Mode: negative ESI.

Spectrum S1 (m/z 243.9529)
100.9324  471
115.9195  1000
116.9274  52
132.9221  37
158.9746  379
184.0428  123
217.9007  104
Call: Reads as inorganic or metal-containing ion. Retention 12.3 min. Collision energy 30.

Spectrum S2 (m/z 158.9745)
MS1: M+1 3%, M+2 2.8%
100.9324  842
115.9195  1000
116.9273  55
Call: Reads as inorganic or metal-containing ion. Retention 12.3 min. Collision energy 30.

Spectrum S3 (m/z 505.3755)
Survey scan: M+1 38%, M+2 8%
218.0758  147
270.7162  39
290.8388  35
307.1389  35
331.2675  177
367.6759  35
445.3535  1000 = C25H49O6- (C2H4O2 lost)
486.8255  34
Call: Ion formula probably C27H53O8-. Retention 12.4 min. Collision energy 30.

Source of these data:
Source: Homo sapiens
Mass spectrometer: Thermo Q Exactive HF hybrid Orbitrap
Sample: time: 12 days; genotype: HADHA mutant; treatment: fatty acid supplementation; method: reversed phase C18, negative mode; material: iPSC-derived cardiomyocytes; mass range: lowmz
Project: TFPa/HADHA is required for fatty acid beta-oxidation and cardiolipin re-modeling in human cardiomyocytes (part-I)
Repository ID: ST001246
